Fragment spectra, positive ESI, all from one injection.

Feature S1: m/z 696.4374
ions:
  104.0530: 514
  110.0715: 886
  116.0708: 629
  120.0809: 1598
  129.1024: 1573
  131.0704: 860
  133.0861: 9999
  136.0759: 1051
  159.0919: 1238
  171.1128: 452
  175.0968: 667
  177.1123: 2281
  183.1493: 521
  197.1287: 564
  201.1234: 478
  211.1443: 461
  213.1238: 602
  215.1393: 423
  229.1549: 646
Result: Tentatively HO-PEG15-OH, OCCOCCOCCOCCOCCOCCOCCOCCOCCOCCOCCOCCOCCOCCOCCO (C30H62O16, [M+NH4]+). Estimated probability 0.54. Retention 3.2 min.
Peak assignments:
- 131.0704 C6H11O3+
- 133.0861 C6H13O3+
- 175.0968 C8H15O4+
- 177.1123 C8H17O4+
Candidates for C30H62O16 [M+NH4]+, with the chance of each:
- HO-PEG15-OH, OCCOCCOCCOCCOCCOCCOCCOCCOCCOCCOCCOCCOCCOCCOCCO 0.54
- other 0.46

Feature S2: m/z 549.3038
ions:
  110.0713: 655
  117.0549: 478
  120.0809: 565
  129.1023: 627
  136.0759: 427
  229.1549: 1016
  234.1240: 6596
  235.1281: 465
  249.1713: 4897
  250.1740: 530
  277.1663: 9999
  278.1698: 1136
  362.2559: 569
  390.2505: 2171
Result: Ion formula probably C26H41N6O7+. A better scan would help confirm this. Estimated probability 0.70. Retention 3.2 min.
Peak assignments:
- 110.0713 C5H8N3+
- 117.0549 C5H9O3+
- 136.0759 C8H10NO+
- 229.1549 C11H21N2O3+
- 234.1240 C12H16N3O2+
- 249.1713 C13H21N4O+
- 277.1663 C14H21N4O2+
- 362.2559 C19H32N5O2+

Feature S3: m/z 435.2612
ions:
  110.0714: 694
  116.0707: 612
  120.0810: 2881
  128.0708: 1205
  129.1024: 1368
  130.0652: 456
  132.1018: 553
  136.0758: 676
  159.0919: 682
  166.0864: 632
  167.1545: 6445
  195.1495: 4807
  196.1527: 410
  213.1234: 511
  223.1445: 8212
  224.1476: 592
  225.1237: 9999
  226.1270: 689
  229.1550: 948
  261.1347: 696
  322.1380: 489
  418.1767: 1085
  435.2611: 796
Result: Likely formula C22H34N4O5 ([M+H]+, ion C22H35N4O5+). Estimated probability 0.79. Retention 3.1 min.
Peak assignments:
- 110.0714 C5H8N3+
- 116.0707 C5H10NO2+
- 128.0708 C6H10NO2+
- 130.0652 C9H8N+
- 132.1018 C6H14NO2+
- 136.0758 C8H10NO+
- 159.0919 C10H11N2+
- 166.0864 C9H12NO2+
- 167.1545 C10H19N2+
- 195.1495 C11H19N2O+
- 213.1234 C10H17N2O3+
- 223.1445 C12H19N2O2+
- 225.1237 C11H17N2O3+
- 229.1550 C11H21N2O3+
- 261.1347 C13H17N4O2+
- 435.2611 precursor

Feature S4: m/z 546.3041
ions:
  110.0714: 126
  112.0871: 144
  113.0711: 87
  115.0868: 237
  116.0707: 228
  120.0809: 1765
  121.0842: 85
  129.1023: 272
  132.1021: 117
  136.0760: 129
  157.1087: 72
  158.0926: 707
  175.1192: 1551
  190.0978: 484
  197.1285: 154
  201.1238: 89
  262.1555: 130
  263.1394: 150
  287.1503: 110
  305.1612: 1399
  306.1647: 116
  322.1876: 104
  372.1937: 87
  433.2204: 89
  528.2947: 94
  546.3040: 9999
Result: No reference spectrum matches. Ranked ion formulas (unconfirmed): C23H41FN7O7+ (100% of fragment height). The first would be C23H40FN7O7 as [M+H]+. Under C23H41FN7O7+: main product ions: 528.2947 C23H39FN7O6+, 372.1937 C17H27FN3O5+, 201.1238 C9H17N2O3+, 197.1285 C10H17N2O2+, 175.1192 C6H15N4O2+, 158.0926 C6H12N3O2+, 157.1087 C6H13N4O+, 132.1021 C6H14NO2+, 116.0707 C5H10NO2+, 115.0868 C5H11N2O+, 113.0711 C5H9N2O+, 112.0871 C5H10N3+, 110.0714 C5H8N3+. Retention 3.0 min.

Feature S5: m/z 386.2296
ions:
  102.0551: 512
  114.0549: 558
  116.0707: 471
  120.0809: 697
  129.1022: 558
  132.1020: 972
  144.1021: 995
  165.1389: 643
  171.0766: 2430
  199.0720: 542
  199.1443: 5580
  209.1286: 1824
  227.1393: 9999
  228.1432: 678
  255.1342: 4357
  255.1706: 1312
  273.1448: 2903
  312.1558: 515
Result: Likely formula C18H31N3O6 ([M+H]+, ion C18H32N3O6+). Estimated probability 0.76. Retention 3.0 min.
Peak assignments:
- 102.0551 C4H8NO2+
- 114.0549 C5H8NO2+
- 116.0707 C5H10NO2+
- 132.1020 C6H14NO2+
- 144.1021 C7H14NO2+
- 165.1389 C10H17N2+
- 171.0766 C7H11N2O3+
- 199.0720 C8H11N2O4+
- 199.1443 C10H19N2O2+
- 209.1286 C11H17N2O2+
- 227.1393 C11H19N2O3+
- 255.1342 C12H19N2O4+
- 255.1706 C13H23N2O3+
- 273.1448 C12H21N2O5+
- 312.1558 C14H22N3O5+

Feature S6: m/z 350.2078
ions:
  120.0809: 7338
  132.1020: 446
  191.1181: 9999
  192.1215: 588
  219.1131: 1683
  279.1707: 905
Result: Tentatively Ala-Phe-Leu, CC(C)CC(NC(=O)C(Cc1ccccc1)NC(=O)C(C)N)C(=O)O or a related isomer (C18H27N3O4, [M+H]+). Estimated probability 0.51. Retention 3.1 min.
Peak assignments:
- 132.1020 C6H14NO2+
- 191.1181 C11H15N2O+
- 219.1131 C12H15N2O2+
- 279.1707 C15H23N2O3+
Candidates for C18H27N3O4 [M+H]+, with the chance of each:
- Ala-Phe-Leu, CC(C)CC(NC(=O)C(Cc1ccccc1)NC(=O)C(C)N)C(=O)O 0.11
- Ala-Phe-Ile, CCC(C)C(NC(=O)C(Cc1ccccc1)NC(=O)C(C)N)C(=O)O 0.06
- other 0.83

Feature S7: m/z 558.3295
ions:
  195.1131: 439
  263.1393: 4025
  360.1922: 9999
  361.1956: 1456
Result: Likely CC(C)C(N)C(=O)NC(C(=O)N1CCCC1C(=O)N1CCCC1C(=O)NC(Cc1ccccc1)C(=O)O)C(C)C or a close isomer (C29H43N5O6, [M+H]+). Class: Polypeptides. Estimated probability 0.78. Retention 3.2 min.
Peak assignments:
- 195.1131 C10H15N2O2+
- 263.1393 C14H19N2O3+
- 360.1922 C19H26N3O4+
Candidates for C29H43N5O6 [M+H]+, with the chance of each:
- CC(C)C(N)C(=O)NC(C(=O)N1CCCC1C(=O)N1CCCC1C(=O)NC(Cc1ccccc1)C(=O)O)C(C)C 0.78
- other 0.22

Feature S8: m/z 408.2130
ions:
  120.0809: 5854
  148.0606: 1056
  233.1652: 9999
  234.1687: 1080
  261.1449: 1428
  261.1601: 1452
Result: Tentatively Phe-Leu-Glu, CC(C)CC(NC(=O)C(N)Cc1ccccc1)C(=O)NC(CCC(=O)O)C(=O)O or a related isomer (C20H29N3O6, [M+H]+). Class: Polypeptides. Estimated probability 0.53. Retention 3.1 min.
Peak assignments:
- 148.0606 C5H10NO4+
- 233.1652 C14H21N2O+
- 261.1449 C11H21N2O5+
- 261.1601 C15H21N2O2+
Candidates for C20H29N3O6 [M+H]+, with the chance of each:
- Phe-Leu-Glu, CC(C)CC(NC(=O)C(N)Cc1ccccc1)C(=O)NC(CCC(=O)O)C(=O)O 0.15
- Phe-Ile-Glu, CCC(C)C(NC(=O)C(N)Cc1ccccc1)C(=O)NC(CCC(=O)O)C(=O)O 0.11
- Ile-Phe-Glu, CCC(C)C(N)C(=O)NC(Cc1ccccc1)C(=O)NC(CCC(=O)O)C(=O)O 0.03
- other 0.71

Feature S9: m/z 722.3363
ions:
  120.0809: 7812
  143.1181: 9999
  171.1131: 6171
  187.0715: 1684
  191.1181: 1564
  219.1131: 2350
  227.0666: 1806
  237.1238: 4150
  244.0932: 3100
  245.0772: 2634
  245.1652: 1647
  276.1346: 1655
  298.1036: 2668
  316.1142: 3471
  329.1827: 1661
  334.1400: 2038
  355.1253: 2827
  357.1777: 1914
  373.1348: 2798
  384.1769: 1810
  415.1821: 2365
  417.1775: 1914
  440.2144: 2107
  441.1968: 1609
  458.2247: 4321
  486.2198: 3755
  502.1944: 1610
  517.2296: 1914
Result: Likely formula C32H47N7O12 ([M+H]+, ion C32H48N7O12+). Estimated probability 0.89. Retention 3.0 min.
Peak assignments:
- 143.1181 C7H15N2O+
- 171.1131 C8H15N2O2+
- 187.0715 C7H11N2O4+
- 191.1181 C11H15N2O+
- 219.1131 C12H15N2O2+
- 227.0666 C9H11N2O5+
- 237.1238 C12H17N2O3+
- 244.0932 C9H14N3O5+
- 245.0772 C9H13N2O6+
- 245.1652 C15H21N2O+
- 276.1346 C14H18N3O3+
- 298.1036 C12H16N3O6+
- 316.1142 C12H18N3O7+
- 329.1827 C14H25N4O5+
- 334.1400 C16H20N3O5+
- 355.1253 C14H19N4O7+
- 357.1777 C15H25N4O6+
- 486.2198 C20H32N5O9+

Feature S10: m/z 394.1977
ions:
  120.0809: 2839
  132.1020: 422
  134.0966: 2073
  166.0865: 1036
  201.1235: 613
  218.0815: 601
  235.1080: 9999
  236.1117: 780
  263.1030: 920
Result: Likely formula C19H27N3O6 ([M+H]+, ion C19H28N3O6+). Estimated probability 0.99. Retention 3.1 min.
Peak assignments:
- 132.1020 C6H14NO2+
- 134.0966 C9H12N+
- 166.0865 C9H12NO2+
- 201.1235 C9H17N2O3+
- 218.0815 C12H12NO3+
- 235.1080 C12H15N2O3+
- 263.1030 C13H15N2O4+
Candidates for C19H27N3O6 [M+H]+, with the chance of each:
- Asp-Phe-Leu, CC(C)CC(NC(=O)C(Cc1ccccc1)NC(=O)C(N)CC(=O)O)C(=O)O 0.11
- Asp-Phe-Ile, CCC(C)C(NC(=O)C(Cc1ccccc1)NC(=O)C(N)CC(=O)O)C(=O)O 0.08
- other 0.81

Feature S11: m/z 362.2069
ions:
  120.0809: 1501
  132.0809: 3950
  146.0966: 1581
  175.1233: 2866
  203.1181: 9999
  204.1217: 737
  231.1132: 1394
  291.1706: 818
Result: Likely formula C19H27N3O4 ([M+H]+, ion C19H28N3O4+). Estimated probability 0.88. Retention 3.2 min.
Peak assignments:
- 132.0809 C9H10N+
- 146.0966 C10H12N+
- 175.1233 C11H15N2+
- 203.1181 C12H15N2O+
- 231.1132 C13H15N2O2+
- 291.1706 C16H23N2O3+

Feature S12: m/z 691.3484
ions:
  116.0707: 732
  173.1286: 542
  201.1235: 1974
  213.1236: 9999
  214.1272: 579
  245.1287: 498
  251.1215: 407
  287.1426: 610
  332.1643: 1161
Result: Ion formula probably C33H51N6O8S+. Estimated probability 0.89. Retention 3.0 min.
Peak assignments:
- 116.0707 C5H10NO2+
- 173.1286 C8H17N2O2+
- 201.1235 C9H17N2O3+
- 213.1236 C10H17N2O3+
- 245.1287 C14H17N2O2+
- 251.1215 C13H19N2OS+

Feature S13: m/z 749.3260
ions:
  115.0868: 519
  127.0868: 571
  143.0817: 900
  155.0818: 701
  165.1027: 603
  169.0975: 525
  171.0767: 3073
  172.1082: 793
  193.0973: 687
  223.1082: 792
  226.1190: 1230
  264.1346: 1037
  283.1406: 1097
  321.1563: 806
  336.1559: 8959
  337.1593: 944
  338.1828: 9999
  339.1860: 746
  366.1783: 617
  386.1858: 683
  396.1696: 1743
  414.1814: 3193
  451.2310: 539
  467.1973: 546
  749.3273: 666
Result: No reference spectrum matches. Formula: undetermined. Small ions: 172.1082 C7H14N3O2+, 171.0767 C7H11N2O3+, 169.0975 C8H13N2O2+, 165.1027 C9H13N2O+, 155.0818 C7H11N2O2+, 143.0817 C6H11N2O2+, 127.0868 C6H11N2O+, 115.0868 C5H11N2O+. Retention 2.9 min.

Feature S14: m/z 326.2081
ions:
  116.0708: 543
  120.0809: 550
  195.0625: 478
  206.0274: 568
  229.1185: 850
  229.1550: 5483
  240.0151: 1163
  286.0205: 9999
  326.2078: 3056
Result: Ion formula probably C16H28N3O4+. A better scan would help confirm this. Some main peaks are unassigned, so the spectrum may be mixed. Retention 3.0 min.

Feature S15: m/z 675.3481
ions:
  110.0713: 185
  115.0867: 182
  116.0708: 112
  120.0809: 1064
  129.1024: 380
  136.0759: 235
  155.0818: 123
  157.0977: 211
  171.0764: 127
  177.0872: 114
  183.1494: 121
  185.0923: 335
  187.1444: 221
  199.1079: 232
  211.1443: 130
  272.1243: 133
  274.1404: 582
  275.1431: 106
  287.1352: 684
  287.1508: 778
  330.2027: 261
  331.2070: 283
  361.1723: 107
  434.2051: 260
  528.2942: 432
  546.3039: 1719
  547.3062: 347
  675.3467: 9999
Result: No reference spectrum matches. Formula: undetermined. Losses from the precursor: C5H7NO3 to 546.3039. Small ions: 171.0764 C7H11N2O3+, 157.0977 C7H13N2O2+, 155.0818 C7H11N2O2+, 136.0759 C8H10NO+, 116.0708 C5H10NO2+, 115.0867 C5H11N2O+, 110.0713 C5H8N3+. Retention 3.1 min.

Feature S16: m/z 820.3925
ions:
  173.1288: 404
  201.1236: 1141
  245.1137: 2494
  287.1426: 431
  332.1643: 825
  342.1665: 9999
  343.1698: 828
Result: Ion formula probably C38H58N7O11S+. Estimated probability 0.72. Retention 3.0 min.
Peak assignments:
- 173.1288 C8H17N2O2+
- 201.1236 C9H17N2O3+
- 245.1137 C10H17N2O5+

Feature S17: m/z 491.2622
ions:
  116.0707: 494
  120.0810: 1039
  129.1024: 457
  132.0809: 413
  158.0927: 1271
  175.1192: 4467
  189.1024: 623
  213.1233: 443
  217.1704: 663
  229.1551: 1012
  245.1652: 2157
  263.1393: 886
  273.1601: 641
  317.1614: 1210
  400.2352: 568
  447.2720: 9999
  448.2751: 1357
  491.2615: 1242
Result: Likely formula C23H34N6O6 ([M+H]+, ion C23H35N6O6+). Estimated probability 0.90. Retention 3.1 min.
Peak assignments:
- 116.0707 C5H10NO2+
- 132.0809 C9H10N+
- 158.0927 C6H12N3O2+
- 175.1192 C6H15N4O2+
- 189.1024 C11H13N2O+
- 213.1233 C10H17N2O3+
- 217.1704 C14H21N2+
- 229.1551 C11H21N2O3+
- 245.1652 C15H21N2O+
- 263.1393 C14H19N2O3+
- 273.1601 C16H21N2O2+
- 317.1614 C16H21N4O3+
- 400.2352 C21H30N5O3+
- 447.2720 C22H35N6O4+
- 491.2615 precursor

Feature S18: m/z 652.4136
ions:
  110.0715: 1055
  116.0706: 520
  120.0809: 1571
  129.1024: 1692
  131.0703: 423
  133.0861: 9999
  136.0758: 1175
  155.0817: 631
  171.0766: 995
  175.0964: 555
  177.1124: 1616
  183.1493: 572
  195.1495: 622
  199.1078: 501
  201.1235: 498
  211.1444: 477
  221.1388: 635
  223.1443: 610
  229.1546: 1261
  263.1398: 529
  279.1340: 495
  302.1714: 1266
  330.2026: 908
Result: Likely HO-PEG14-OH, OCCOCCOCCOCCOCCOCCOCCOCCOCCOCCOCCOCCOCCOCCO or a close isomer (C28H58O15, [M+NH4]+). Estimated probability 0.75. Retention 3.1 min.
Peak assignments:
- 131.0703 C6H11O3+
- 133.0861 C6H13O3+
- 175.0964 C8H15O4+
- 177.1124 C8H17O4+
- 221.1388 C10H21O5+
Candidates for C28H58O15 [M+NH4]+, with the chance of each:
- HO-PEG14-OH, OCCOCCOCCOCCOCCOCCOCCOCCOCCOCCOCCOCCOCCOCCO 0.34
- other 0.66

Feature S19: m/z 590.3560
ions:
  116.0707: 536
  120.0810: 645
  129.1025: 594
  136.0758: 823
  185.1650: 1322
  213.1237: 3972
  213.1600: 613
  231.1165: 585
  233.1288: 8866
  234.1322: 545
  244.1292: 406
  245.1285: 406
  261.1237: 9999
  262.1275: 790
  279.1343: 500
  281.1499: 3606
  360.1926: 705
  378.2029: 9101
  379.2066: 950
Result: Likely formula C30H47N5O7 ([M+H]+, ion C30H48N5O7+). Estimated probability 0.90. Retention 3.2 min.
Peak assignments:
- 116.0707 C5H10NO2+
- 136.0758 C8H10NO+
- 185.1650 C10H21N2O+
- 213.1237 C10H17N2O3+
- 213.1600 C11H21N2O2+
- 231.1165 C18H15+
- 233.1288 C13H17N2O2+
- 244.1292 C10H18N3O4+
- 245.1285 C14H17N2O2+
- 261.1237 C14H17N2O3+
- 279.1343 C14H19N2O4+
- 281.1499 C14H21N2O4+
- 360.1926 C19H26N3O4+
- 378.2029 C19H28N3O5+

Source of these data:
Source: Pseudomonas sp. GV071
Acquired on: Q Exactive
Preparation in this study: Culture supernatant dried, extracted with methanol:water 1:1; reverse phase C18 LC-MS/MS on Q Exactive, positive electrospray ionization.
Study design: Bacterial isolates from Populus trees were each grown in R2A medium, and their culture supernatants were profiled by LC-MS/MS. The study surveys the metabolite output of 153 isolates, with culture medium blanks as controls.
Sample metadata: extract: methanol-water (1:1); material: culture supernatant; method: C18 reverse phase, positive mode, Q Exactive; medium: R2A; strain: Pseudomonas sp. GV071
Title: Populus trees 153 microbial isolates
